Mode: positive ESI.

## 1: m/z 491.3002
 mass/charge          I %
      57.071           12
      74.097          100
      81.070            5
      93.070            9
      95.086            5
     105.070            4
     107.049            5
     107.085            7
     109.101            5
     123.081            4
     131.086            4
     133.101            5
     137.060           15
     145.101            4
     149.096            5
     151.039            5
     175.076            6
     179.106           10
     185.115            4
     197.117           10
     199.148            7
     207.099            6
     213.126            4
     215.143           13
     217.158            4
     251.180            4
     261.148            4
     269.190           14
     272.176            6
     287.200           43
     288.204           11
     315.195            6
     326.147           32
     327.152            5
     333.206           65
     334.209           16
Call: Small ions: 109.101 C8H13+, 107.085 C8H11+, 107.049 C7H7O+, 95.086 C7H11+, 93.070 C7H9+, 74.097 C4H12N+, 57.071 C4H9+. Formula: undetermined. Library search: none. Eluted at 482 s.

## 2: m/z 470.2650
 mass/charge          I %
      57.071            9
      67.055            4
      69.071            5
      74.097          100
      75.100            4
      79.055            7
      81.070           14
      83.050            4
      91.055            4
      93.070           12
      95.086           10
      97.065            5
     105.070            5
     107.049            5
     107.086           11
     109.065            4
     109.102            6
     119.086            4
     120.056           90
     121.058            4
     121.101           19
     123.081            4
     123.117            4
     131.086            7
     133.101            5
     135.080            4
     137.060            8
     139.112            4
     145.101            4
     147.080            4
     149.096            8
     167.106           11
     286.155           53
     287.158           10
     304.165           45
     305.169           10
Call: Small ions: 120.056 C6H6N3+, 109.102 C8H13+, 107.086 C8H11+, 105.070 C8H9+, 97.065 C6H9O+, 95.086 C7H11+, 93.070 C7H9+, 81.070 C6H9+, 79.055 C6H7+, 74.097 C4H12N+, 57.071 C4H9+. Formula: undetermined. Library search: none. Eluted at 484 s.

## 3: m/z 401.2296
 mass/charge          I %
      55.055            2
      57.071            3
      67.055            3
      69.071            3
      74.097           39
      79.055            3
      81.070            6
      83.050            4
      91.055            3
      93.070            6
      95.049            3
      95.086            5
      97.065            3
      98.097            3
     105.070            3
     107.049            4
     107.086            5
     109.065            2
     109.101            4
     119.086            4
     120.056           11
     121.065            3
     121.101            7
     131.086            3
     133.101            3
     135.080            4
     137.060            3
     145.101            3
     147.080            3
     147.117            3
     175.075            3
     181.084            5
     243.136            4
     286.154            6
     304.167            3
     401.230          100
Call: Ion formula probably C22H34NaO5+. Another ion of the same compound would help confirm this. Eluted at 487 s.
Annotated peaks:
55.055 C4H7+
57.071 C4H9+
67.055 C5H7+
69.071 C5H9+
79.055 C6H7+
81.070 C6H9+
83.050 C5H7O+
91.055 C7H7+
93.070 C7H9+
95.049 C6H7O+
95.086 C7H11+
97.065 C6H9O+
105.070 C8H9+
107.049 C7H7O+
107.086 C8H11+
109.065 C7H9O+
109.101 C8H13+
119.086 C9H11+
121.065 C8H9O+
137.060 C8H9O2+
147.117 C11H15+
175.075 C11H11O2+
181.084 C8H14NaO3+
243.136 C14H20NaO2+
286.154 C16H23NaO3+•
401.230 precursor

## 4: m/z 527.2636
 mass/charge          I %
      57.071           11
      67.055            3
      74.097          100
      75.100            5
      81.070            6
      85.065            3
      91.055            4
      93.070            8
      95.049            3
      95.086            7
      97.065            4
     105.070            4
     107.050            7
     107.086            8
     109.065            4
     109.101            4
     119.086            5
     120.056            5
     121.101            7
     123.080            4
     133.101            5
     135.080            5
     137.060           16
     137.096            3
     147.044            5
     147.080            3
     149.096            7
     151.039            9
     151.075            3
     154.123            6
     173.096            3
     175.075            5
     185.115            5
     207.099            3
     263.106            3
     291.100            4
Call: Small ions: 154.123 C9H16NO+, 119.086 C9H11+, 107.086 C8H11+, 107.050 C7H7O+, 95.086 C7H11+, 93.070 C7H9+, 81.070 C6H9+, 74.097 C4H12N+. Formula: undetermined. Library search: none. Eluted at 487 s.

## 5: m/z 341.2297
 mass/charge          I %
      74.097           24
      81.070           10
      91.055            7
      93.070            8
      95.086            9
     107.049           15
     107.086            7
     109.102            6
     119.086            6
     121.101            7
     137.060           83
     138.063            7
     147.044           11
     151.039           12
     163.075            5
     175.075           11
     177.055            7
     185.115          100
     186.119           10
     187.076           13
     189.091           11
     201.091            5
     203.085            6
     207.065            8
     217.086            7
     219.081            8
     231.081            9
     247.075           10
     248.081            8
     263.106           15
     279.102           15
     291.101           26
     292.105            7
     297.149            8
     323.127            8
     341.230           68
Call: Small ions: 119.086 C9H11+, 109.102 C8H13+, 107.086 C8H11+, 107.049 C7H7O+, 95.086 C7H11+, 93.070 C7H9+, 91.055 C7H7+, 81.070 C6H9+, 74.097 C4H12N+. Formula: undetermined. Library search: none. Eluted at 482 s.

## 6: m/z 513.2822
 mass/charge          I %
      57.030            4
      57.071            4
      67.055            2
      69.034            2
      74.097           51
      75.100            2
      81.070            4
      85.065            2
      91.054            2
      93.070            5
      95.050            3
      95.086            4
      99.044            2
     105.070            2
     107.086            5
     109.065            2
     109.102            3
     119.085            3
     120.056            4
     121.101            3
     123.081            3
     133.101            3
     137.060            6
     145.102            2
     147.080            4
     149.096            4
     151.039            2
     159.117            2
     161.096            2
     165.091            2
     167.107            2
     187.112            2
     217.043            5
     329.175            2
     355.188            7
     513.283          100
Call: Small ions: 120.056 C6H6N3+, 109.102 C8H13+, 107.086 C8H11+, 95.086 C7H11+, 93.070 C7H9+, 81.070 C6H9+, 74.097 C4H12N+. Formula: undetermined. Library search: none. Eluted at 483 s.

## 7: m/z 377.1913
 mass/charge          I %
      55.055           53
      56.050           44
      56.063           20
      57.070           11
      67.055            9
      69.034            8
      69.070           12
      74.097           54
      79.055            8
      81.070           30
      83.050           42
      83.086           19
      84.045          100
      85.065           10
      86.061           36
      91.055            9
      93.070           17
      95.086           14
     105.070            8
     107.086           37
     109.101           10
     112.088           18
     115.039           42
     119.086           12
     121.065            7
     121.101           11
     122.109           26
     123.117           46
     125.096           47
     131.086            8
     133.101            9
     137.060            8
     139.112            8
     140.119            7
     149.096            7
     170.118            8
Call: Small ions: 170.118 C9H16NO2+, 139.112 C9H15O+, 125.096 C8H13O+, 123.117 C9H15+, 121.065 C8H9O+, 119.086 C9H11+, 115.039 C5H7O3+, 109.101 C8H13+, 107.086 C8H11+, 105.070 C8H9+, 95.086 C7H11+, 93.070 C7H9+, 91.055 C7H7+, 86.061 C4H8NO+, 85.065 C5H9O+, 84.045 C4H6NO+, 83.086 C6H11+, 83.050 C5H7O+, 81.070 C6H9+, 79.055 C6H7+, 74.097 C4H12N+, 69.070 C5H9+, 69.034 C4H5O+, 67.055 C5H7+, 57.070 C4H9+. Formula: undetermined. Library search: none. Eluted at 485 s.

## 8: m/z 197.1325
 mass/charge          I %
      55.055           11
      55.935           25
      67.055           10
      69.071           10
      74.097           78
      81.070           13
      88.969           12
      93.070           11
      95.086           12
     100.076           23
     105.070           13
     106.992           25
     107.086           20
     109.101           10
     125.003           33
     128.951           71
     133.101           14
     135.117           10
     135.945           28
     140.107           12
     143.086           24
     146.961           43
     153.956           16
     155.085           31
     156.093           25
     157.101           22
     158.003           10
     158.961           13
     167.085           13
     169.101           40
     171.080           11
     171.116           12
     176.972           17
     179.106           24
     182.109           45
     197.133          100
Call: Composition C15H17+; not identified further. This scan alone may not settle the call. Eluted at 488 s.

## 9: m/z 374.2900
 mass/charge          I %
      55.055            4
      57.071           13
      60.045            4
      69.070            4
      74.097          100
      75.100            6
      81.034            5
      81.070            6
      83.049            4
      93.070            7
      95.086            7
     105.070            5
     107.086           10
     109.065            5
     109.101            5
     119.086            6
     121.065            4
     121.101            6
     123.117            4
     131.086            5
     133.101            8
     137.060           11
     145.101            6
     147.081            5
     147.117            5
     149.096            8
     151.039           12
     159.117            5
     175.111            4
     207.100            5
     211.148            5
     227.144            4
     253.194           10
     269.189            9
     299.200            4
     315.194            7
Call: Ion formula probably C20H40NO5+. Eluted at 489 s.
Annotated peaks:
55.055 C4H7+
57.071 C4H9+
74.097 C4H12N+
81.034 C5H5O+
81.070 C6H9+
93.070 C7H9+
95.086 C7H11+
105.070 C8H9+
107.086 C8H11+
109.065 C7H9O+
109.101 C8H13+
119.086 C9H11+
137.060 C8H9O2+
147.117 C11H15+
151.039 C8H7O3+

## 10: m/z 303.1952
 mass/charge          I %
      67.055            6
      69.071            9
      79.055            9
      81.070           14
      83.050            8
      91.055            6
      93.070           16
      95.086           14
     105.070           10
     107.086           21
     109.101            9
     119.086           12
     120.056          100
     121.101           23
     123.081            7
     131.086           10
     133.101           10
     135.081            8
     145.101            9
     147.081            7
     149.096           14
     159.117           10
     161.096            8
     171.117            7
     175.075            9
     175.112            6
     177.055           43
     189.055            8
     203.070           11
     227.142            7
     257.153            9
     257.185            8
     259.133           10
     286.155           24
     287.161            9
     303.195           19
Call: Composition C19H27O3+; not identified further. Eluted at 485 s.
Annotated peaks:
67.055 C5H7+
69.071 C5H9+
79.055 C6H7+
81.070 C6H9+
83.050 C5H7O+
91.055 C7H7+
93.070 C7H9+
95.086 C7H11+
105.070 C8H9+
107.086 C8H11+
109.101 C8H13+
119.086 C9H11+
161.096 C11H13O+
171.117 C13H15+
175.075 C11H11O2+
175.112 C12H15O+
177.055 C10H9O3+
189.055 C11H9O3+
203.070 C12H11O3+
259.133 C16H19O3+ (loss of C3H8)
303.195 precursor

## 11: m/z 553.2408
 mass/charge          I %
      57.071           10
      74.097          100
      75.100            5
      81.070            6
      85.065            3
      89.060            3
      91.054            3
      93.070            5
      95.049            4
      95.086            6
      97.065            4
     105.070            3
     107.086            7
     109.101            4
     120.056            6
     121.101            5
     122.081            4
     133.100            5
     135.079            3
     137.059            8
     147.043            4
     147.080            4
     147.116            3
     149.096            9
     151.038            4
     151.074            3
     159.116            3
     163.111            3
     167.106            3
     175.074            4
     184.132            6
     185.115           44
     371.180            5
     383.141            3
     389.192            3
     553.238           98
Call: Small ions: 120.056 C6H6N3+, 107.086 C8H11+, 95.086 C7H11+, 81.070 C6H9+, 74.097 C4H12N+, 57.071 C4H9+. Formula: undetermined. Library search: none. Eluted at 490 s.

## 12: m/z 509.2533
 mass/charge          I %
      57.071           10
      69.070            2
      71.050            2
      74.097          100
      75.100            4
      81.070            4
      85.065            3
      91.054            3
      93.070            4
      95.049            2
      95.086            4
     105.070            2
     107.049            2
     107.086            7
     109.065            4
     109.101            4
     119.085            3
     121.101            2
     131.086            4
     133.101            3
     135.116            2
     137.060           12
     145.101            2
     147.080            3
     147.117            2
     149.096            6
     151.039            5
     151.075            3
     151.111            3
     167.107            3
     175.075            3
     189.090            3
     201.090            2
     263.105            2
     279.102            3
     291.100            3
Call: Small ions: 107.086 C8H11+, 74.097 C4H12N+. Formula: undetermined. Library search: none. Eluted at 488 s.

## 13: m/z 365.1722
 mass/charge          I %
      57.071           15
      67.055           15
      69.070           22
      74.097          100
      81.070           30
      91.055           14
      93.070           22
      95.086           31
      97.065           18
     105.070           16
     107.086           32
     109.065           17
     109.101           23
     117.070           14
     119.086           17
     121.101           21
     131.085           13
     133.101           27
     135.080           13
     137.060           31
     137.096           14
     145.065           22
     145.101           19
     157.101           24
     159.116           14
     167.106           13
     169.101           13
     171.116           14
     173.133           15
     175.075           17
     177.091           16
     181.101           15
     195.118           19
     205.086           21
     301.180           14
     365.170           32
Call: Likely formula C21H26O4 ([M+Na]+, ion C21H26NaO4+). Another ion of the same compound would help confirm this. Eluted at 483 s.
Annotated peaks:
57.071 C4H9+
67.055 C5H7+
69.070 C5H9+
81.070 C6H9+
91.055 C7H7+
93.070 C7H9+
95.086 C7H11+
97.065 C6H9O+
105.070 C8H9+
107.086 C8H11+
109.065 C7H9O+
109.101 C8H13+
117.070 C9H9+
119.086 C9H11+
137.060 C8H9O2+
137.096 C9H13O+
145.065 C10H9O+
157.101 C12H13+
167.106 C10H15O2+
169.101 C13H13+
171.116 C13H15+
173.133 C13H17+
175.075 C11H11O2+
177.091 C11H13O2+
181.101 C14H13+
195.118 C15H15+
205.086 C12H13O3+
301.180 C19H25O3+ (loss of C2HNaO)
365.170 precursor

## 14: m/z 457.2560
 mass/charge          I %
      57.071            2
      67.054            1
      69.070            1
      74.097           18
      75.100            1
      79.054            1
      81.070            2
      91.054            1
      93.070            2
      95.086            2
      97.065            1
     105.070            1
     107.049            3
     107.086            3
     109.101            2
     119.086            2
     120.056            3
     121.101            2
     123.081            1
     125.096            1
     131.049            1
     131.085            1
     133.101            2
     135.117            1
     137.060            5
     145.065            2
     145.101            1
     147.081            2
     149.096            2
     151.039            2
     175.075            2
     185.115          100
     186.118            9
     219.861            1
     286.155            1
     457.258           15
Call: Ion formula probably C25H38NaO6+. This spectrum alone may not be enough to confirm it. Eluted at 485 s.
Annotated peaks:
137.060 C8H9O2+
185.115 C8H18NaO3+
457.258 precursor

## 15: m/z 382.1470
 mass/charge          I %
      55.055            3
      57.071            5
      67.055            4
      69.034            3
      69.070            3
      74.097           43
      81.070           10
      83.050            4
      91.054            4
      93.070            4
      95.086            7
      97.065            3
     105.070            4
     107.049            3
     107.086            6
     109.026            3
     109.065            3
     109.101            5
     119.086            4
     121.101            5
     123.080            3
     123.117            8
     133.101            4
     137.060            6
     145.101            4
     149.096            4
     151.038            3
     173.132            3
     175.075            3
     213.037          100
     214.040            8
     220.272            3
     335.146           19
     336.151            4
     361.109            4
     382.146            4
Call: Formula candidates: C22H24NO3S+ (85% of fragment height); C16H25NNaO8+ (85% of fragment height). The first would be C22H23NO3S as [M+H]+. Under C22H24NO3S+: assigned ions: 213.037 C13H9OS+, 137.060 C8H9O2+, 123.117 C9H15+, 119.086 C9H11+, 109.101 C8H13+, 107.086 C8H11+, 95.086 C7H11+, 93.070 C7H9+, 83.050 C5H7O+, 81.070 C6H9+, 74.097 C4H12N+, 57.071 C4H9+. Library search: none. Eluted at 486 s.

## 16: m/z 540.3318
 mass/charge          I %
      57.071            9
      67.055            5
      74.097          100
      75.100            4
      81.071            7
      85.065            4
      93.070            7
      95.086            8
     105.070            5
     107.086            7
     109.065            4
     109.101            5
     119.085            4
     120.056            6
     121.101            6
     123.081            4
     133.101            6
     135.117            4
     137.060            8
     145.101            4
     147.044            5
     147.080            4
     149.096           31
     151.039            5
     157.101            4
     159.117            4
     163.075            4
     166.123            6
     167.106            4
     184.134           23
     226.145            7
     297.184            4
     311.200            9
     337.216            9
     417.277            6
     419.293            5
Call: Ion formula probably C32H46NO6+. Another ion of the same compound would help confirm this. Eluted at 489 s.
Annotated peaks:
57.071 C4H9+
67.055 C5H7+
74.097 C4H12N+
81.071 C6H9+
93.070 C7H9+
95.086 C7H11+
105.070 C8H9+
107.086 C8H11+
109.065 C7H9O+
109.101 C8H13+
119.085 C9H11+
135.117 C10H15+
137.060 C8H9O2+
147.044 C9H7O2+
151.039 C8H7O3+
166.123 C10H16NO+
184.134 C10H18NO2+
226.145 C12H20NO3+
311.200 C21H27O2+

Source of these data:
Source given for the study: environmental samples
Acquired on: Q Exactive HF
Preparation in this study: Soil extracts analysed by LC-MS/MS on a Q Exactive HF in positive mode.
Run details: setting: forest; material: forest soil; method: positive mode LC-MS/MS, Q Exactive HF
Study: Tuebingen Forest Soil Meta-Metabolome
Keywords: Soil, Meta-Metabolome
Accession: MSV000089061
